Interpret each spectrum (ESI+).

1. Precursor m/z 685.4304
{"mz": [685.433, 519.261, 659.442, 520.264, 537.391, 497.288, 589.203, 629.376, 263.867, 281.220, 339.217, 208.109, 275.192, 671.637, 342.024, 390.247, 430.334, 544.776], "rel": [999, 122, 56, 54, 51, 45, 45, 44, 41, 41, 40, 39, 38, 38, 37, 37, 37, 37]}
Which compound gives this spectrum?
Best ion formula, uncertain: C42H63NaO4P+. Another ion of the same compound would help confirm this. It comes off at 7.6 min.

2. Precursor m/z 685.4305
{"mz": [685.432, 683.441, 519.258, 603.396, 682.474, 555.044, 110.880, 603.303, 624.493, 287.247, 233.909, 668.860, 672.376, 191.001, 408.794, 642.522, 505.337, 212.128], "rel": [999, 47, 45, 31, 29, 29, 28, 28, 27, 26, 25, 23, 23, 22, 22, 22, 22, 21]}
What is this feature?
Best ion formula, uncertain: C42H63NaO4P+. Another ion of the same compound would help confirm this. It comes off at 7.6 min.

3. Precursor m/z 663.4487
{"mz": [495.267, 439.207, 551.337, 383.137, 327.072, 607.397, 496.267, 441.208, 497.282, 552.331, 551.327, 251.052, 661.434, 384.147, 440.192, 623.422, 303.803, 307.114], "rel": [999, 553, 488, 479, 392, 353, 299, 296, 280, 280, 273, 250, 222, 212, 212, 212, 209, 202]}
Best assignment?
Best ion formula, uncertain: C42H64O4P+. It comes off at 7.6 min.

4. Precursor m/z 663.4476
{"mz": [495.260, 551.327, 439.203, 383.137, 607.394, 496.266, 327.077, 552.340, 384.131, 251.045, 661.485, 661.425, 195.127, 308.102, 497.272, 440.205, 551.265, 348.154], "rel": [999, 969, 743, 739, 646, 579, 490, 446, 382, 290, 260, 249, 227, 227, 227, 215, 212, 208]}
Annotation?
Best ion formula, uncertain: C42H64O4P+. It comes off at 7.7 min.
Ranked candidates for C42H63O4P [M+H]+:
- Tris(2,4-di-tert-butylphenyl)phosphate, CC(C)(C)c1ccc(OP(=O)(Oc2ccc(C(C)(C)C)cc2C(C)(C)C)Oc2ccc(C(C)(C)C)cc2C(C)(C)C)c(C(C)(C)C)c1: 22%
- something else: 78%

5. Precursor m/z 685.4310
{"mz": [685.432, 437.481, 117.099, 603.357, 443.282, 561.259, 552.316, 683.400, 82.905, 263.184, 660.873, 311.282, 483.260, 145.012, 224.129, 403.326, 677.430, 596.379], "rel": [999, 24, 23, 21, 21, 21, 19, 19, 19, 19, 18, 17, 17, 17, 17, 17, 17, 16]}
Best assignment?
Best ion formula, uncertain: C42H63NaO4P+. Another ion of the same compound would help confirm this. It comes off at 7.7 min.

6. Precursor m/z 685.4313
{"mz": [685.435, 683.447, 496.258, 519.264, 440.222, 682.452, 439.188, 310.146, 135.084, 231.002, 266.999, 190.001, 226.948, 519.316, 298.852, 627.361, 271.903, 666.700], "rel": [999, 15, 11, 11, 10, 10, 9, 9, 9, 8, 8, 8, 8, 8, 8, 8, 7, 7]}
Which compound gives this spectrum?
Best ion formula, uncertain: C42H63NaO4P+. Another ion of the same compound would help confirm this. It comes off at 7.7 min.

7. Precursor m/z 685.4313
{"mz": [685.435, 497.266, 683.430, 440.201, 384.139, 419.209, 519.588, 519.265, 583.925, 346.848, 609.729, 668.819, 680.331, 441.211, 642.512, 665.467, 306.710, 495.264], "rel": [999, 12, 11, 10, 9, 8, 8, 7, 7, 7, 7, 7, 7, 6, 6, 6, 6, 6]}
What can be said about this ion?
Best ion formula, uncertain: C42H63NaO4P+. Another ion of the same compound would help confirm this. It comes off at 7.7 min.

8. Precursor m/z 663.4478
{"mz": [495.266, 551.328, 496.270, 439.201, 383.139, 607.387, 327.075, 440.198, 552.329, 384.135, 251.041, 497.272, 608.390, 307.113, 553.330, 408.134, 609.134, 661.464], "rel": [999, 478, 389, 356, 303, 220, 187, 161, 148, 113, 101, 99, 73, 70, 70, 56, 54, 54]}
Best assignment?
Losses from the precursor: C4H8 to 607.387. Likely Tris(2,4-di-tert-butylphenyl)phosphate, CC(C)(C)c1ccc(OP(=O)(Oc2ccc(C(C)(C)C)cc2C(C)(C)C)Oc2ccc(C(C)(C)C)cc2C(C)(C)C)c(C(C)(C)C)c1 (C42H63O4P, [M+H]+). Likely class: Organic phosphoric acids and derivatives. It comes off at 7.7 min.
Ranked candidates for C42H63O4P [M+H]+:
- Tris(2,4-di-tert-butylphenyl)phosphate, CC(C)(C)c1ccc(OP(=O)(Oc2ccc(C(C)(C)C)cc2C(C)(C)C)Oc2ccc(C(C)(C)C)cc2C(C)(C)C)c(C(C)(C)C)c1: 81%
- something else: 19%

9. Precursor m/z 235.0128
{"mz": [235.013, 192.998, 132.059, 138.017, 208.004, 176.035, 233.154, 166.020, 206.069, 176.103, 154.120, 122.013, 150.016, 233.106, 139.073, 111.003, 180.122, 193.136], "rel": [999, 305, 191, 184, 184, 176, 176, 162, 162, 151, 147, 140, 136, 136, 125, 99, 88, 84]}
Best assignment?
Best ion formula, uncertain: C8H6F3N2OS+. It comes off at 7.7 min.

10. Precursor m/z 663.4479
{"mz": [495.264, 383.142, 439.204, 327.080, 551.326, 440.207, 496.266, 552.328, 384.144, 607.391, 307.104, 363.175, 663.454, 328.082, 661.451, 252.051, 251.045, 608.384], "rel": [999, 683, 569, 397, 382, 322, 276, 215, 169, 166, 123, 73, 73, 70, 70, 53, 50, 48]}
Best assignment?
Fragment formulas: 551.326 C34H48O4P+, 495.264 C30H40O4P+, 439.204 C26H32O4P+, 383.142 C22H24O4P+. Ion C42H64O4P+, likely [M+H]+ of C42H63O4P; structure open. It comes off at 7.8 min.
Ranked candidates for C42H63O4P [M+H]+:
- Tris(2,4-di-tert-butylphenyl)phosphate, CC(C)(C)c1ccc(OP(=O)(Oc2ccc(C(C)(C)C)cc2C(C)(C)C)Oc2ccc(C(C)(C)C)cc2C(C)(C)C)c(C(C)(C)C)c1: 43%
- CC(C)(C)c1cc(OP(=O)(Oc2ccc(C(C)(C)C)cc2C(C)(C)C)Oc2ccc(C(C)(C)C)cc2C(C)(C)C)cc(C(C)(C)C)c1: 4%
- tris(2,6-ditert-butylphenyl) phosphate, CC(C)(C)c1cccc(C(C)(C)C)c1OP(=O)(Oc1c(C(C)(C)C)cccc1C(C)(C)C)Oc1c(C(C)(C)C)cccc1C(C)(C)C: 3%
- something else: 50%

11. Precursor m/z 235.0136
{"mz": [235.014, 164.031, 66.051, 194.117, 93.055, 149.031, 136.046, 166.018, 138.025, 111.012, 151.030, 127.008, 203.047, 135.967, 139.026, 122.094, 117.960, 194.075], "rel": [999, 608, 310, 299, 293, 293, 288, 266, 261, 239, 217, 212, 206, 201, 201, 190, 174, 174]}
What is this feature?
Likely Riluzole, Nc1nc2ccc(OC(F)(F)F)cc2s1 (C8H5F3N2OS, [M+H]+). It comes off at 7.8 min.

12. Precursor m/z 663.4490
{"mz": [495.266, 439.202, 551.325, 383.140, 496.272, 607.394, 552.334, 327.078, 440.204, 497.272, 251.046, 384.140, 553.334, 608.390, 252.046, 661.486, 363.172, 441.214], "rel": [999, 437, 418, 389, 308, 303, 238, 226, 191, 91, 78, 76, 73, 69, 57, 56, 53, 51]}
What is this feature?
Likely Tris(2,4-di-tert-butylphenyl)phosphate, CC(C)(C)c1ccc(OP(=O)(Oc2ccc(C(C)(C)C)cc2C(C)(C)C)Oc2ccc(C(C)(C)C)cc2C(C)(C)C)c(C(C)(C)C)c1 (C42H63O4P, [M+H]+). Likely class: Organic phosphoric acids and derivatives. It comes off at 7.8 min.
Ranked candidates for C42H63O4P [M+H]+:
- Tris(2,4-di-tert-butylphenyl)phosphate, CC(C)(C)c1ccc(OP(=O)(Oc2ccc(C(C)(C)C)cc2C(C)(C)C)Oc2ccc(C(C)(C)C)cc2C(C)(C)C)c(C(C)(C)C)c1: 81%
- something else: 19%

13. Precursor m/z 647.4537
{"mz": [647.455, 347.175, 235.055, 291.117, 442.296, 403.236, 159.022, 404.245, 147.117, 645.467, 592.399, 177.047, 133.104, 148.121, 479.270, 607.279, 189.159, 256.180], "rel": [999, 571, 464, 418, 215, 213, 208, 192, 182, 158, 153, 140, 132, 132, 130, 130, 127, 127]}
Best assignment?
Best ion formula, uncertain: C42H64O3P+. A better scan would help confirm this. It comes off at 7.8 min.

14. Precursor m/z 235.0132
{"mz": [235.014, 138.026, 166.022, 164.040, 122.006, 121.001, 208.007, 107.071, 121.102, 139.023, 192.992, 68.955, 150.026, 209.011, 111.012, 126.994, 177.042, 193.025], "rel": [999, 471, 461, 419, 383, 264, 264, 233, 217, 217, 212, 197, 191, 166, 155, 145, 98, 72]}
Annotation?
Fragment formulas: 192.992 C7H4F3OS+, 121.001 C3F3N2+. Likely Riluzole, Nc1nc2ccc(OC(F)(F)F)cc2s1 (C8H5F3N2OS, [M+H]+). It comes off at 7.8 min.
Ranked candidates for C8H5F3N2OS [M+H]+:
- Riluzole, Nc1nc2ccc(OC(F)(F)F)cc2s1: 71%
- 5-(trifluoromethoxy)-1,3-benzothiazol-2-amine, Nc1nc2cc(OC(F)(F)F)ccc2s1: 5%
- something else: 24%

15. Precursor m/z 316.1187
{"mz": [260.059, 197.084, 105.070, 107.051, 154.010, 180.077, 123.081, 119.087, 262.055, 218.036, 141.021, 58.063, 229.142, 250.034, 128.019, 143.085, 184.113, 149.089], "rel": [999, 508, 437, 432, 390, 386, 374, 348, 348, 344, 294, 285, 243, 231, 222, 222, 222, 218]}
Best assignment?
[M+H]+ of C17H18ClN3O; best candidate, uncertain: Bumetrizole, Cc1cc(-n2nc3ccc(Cl)cc3n2)c(O)c(C(C)(C)C)c1. It comes off at 7.8 min.

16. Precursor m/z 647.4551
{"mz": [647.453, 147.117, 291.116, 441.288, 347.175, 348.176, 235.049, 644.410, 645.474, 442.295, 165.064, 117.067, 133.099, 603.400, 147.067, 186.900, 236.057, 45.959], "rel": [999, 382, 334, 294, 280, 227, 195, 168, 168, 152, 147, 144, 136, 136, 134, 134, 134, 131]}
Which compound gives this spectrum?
Best ion formula, uncertain: C42H64O3P+. A better scan would help confirm this. It comes off at 7.8 min.

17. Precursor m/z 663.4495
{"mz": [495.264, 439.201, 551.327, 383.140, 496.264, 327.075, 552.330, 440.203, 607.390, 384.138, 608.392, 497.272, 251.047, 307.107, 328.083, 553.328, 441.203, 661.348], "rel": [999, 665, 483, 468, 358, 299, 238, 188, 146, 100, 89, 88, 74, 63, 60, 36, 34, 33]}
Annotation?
Assigned ions: 607.390 C38H56O4P+, 551.327 C34H48O4P+, 495.264 C30H40O4P+, 439.201 C26H32O4P+, 383.140 C22H24O4P+, 327.075 C18H16O4P+. Likely Tris(2,4-di-tert-butylphenyl)phosphate, CC(C)(C)c1ccc(OP(=O)(Oc2ccc(C(C)(C)C)cc2C(C)(C)C)Oc2ccc(C(C)(C)C)cc2C(C)(C)C)c(C(C)(C)C)c1 (C42H63O4P, [M+H]+). It comes off at 7.9 min.
Ranked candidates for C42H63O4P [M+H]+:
- Tris(2,4-di-tert-butylphenyl)phosphate, CC(C)(C)c1ccc(OP(=O)(Oc2ccc(C(C)(C)C)cc2C(C)(C)C)Oc2ccc(C(C)(C)C)cc2C(C)(C)C)c(C(C)(C)C)c1: 82%
- something else: 18%

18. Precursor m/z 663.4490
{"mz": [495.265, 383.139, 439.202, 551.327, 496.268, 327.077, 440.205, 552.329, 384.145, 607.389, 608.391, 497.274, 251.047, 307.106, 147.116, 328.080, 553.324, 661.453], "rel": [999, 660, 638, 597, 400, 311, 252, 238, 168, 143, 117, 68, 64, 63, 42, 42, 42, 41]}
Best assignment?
Likely Tris(2,4-di-tert-butylphenyl)phosphate, CC(C)(C)c1ccc(OP(=O)(Oc2ccc(C(C)(C)C)cc2C(C)(C)C)Oc2ccc(C(C)(C)C)cc2C(C)(C)C)c(C(C)(C)C)c1 (C42H63O4P, [M+H]+). Likely class: Organic phosphoric acids and derivatives. It comes off at 7.9 min.
Ranked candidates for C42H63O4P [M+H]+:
- Tris(2,4-di-tert-butylphenyl)phosphate, CC(C)(C)c1ccc(OP(=O)(Oc2ccc(C(C)(C)C)cc2C(C)(C)C)Oc2ccc(C(C)(C)C)cc2C(C)(C)C)c(C(C)(C)C)c1: 82%
- something else: 18%

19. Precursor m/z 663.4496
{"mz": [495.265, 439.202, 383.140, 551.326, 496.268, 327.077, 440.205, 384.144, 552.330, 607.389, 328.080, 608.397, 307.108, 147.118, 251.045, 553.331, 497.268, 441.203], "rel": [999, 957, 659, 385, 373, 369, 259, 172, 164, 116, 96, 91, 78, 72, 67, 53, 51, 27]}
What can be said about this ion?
Losses from the precursor: C4H8 to 607.389. Fragment formulas: 551.326 C34H48O4P+, 495.265 C30H40O4P+, 439.202 C26H32O4P+, 383.140 C22H24O4P+. Likely Tris(2,4-di-tert-butylphenyl)phosphate, CC(C)(C)c1ccc(OP(=O)(Oc2ccc(C(C)(C)C)cc2C(C)(C)C)Oc2ccc(C(C)(C)C)cc2C(C)(C)C)c(C(C)(C)C)c1 (C42H63O4P, [M+H]+). Likely class: Organic phosphoric acids and derivatives. It comes off at 7.9 min.
Ranked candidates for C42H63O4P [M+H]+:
- Tris(2,4-di-tert-butylphenyl)phosphate, CC(C)(C)c1ccc(OP(=O)(Oc2ccc(C(C)(C)C)cc2C(C)(C)C)Oc2ccc(C(C)(C)C)cc2C(C)(C)C)c(C(C)(C)C)c1: 82%
- something else: 18%

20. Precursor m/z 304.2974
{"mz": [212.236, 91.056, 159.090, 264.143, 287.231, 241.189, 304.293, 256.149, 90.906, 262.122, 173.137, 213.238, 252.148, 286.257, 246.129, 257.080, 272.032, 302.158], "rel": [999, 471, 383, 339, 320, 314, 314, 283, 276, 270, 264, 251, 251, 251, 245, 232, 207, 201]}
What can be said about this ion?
[M]+ of C21H38N; a weak lead is Benzododecinium, CCCCCCCCCCCC[N+](C)(C)Cc1ccccc1 or something close to it. Much of the strong signal is not assigned to this ion. It comes off at 8.0 min.

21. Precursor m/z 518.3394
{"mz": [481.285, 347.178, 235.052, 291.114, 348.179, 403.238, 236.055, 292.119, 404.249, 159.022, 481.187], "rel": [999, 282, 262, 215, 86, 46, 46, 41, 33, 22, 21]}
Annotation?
Peaks explained: 403.238 C24H36O3P+, 347.178 C20H28O3P+, 291.114 C16H20O3P+. Ion C30H49NO4P+, likely [M+NH4]+ of C30H45O4P; structure open. Much of the strong signal is not assigned to this ion. It comes off at 8.1 min.

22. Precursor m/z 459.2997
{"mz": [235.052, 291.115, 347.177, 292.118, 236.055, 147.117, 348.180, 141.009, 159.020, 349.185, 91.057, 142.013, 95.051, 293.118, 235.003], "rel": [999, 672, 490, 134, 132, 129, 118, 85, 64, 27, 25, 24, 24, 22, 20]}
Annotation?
Peaks explained: 347.177 C20H28O3P+, 291.115 C16H20O3P+, 147.117 C11H15+. Ion C28H44O3P+, likely [M+H]+ of C28H43O3P; structure open. Likely class: Benzene and substituted derivatives. It comes off at 8.1 min.
Ranked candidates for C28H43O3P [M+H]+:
- bis(2,4-ditert-butylphenyl) hydrogen phosphite, CC(C)(C)c1ccc(OP(O)Oc2ccc(C(C)(C)C)cc2C(C)(C)C)c(C(C)(C)C)c1: 49%
- bis(3,5-ditert-butylphenyl) hydrogen phosphite, CC(C)(C)c1cc(OP(O)Oc2cc(C(C)(C)C)cc(C(C)(C)C)c2)cc(C(C)(C)C)c1: 3%
- bis(3,4-ditert-butylphenyl) hydrogen phosphite, CC(C)(C)c1ccc(OP(O)Oc2ccc(C(C)(C)C)c(C(C)(C)C)c2)cc1C(C)(C)C: 3%
- something else: 45%

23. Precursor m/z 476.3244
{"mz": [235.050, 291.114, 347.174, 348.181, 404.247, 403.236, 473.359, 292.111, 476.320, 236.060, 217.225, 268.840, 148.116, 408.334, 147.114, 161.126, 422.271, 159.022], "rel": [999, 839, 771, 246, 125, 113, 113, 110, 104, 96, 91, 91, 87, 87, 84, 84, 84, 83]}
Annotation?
Best ion formula, uncertain: C30H42N3O2+. A better scan would help confirm this. It comes off at 8.1 min.

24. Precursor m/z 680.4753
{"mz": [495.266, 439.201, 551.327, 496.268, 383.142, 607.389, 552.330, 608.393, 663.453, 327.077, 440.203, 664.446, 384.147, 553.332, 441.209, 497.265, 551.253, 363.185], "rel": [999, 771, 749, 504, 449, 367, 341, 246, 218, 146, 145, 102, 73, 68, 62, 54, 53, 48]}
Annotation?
Likely Tris(2,4-di-tert-butylphenyl)phosphate, CC(C)(C)c1ccc(OP(=O)(Oc2ccc(C(C)(C)C)cc2C(C)(C)C)Oc2ccc(C(C)(C)C)cc2C(C)(C)C)c(C(C)(C)C)c1 (C42H63O4P, [M+NH4]+). It comes off at 8.1 min.
Ranked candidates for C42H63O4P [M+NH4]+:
- Tris(2,4-di-tert-butylphenyl)phosphate, CC(C)(C)c1ccc(OP(=O)(Oc2ccc(C(C)(C)C)cc2C(C)(C)C)Oc2ccc(C(C)(C)C)cc2C(C)(C)C)c(C(C)(C)C)c1: 77%
- something else: 23%

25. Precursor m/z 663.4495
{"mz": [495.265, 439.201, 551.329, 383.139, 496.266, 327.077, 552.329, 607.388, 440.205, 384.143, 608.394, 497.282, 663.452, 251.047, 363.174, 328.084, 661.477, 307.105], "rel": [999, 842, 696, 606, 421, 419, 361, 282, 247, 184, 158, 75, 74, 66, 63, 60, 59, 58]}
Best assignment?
Losses from the precursor: C4H8 to 607.388. Likely Tris(2,4-di-tert-butylphenyl)phosphate, CC(C)(C)c1ccc(OP(=O)(Oc2ccc(C(C)(C)C)cc2C(C)(C)C)Oc2ccc(C(C)(C)C)cc2C(C)(C)C)c(C(C)(C)C)c1 (C42H63O4P, [M+H]+). Likely class: Organic phosphoric acids and derivatives. It comes off at 8.2 min.
Ranked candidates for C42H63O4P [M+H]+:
- Tris(2,4-di-tert-butylphenyl)phosphate, CC(C)(C)c1ccc(OP(=O)(Oc2ccc(C(C)(C)C)cc2C(C)(C)C)Oc2ccc(C(C)(C)C)cc2C(C)(C)C)c(C(C)(C)C)c1: 82%
- something else: 18%

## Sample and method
MS platform: maXis
Dose: 10 µM
Extract: methanol
Run type: standard
Dataset: NIH Pharmacologically Active Library
Repository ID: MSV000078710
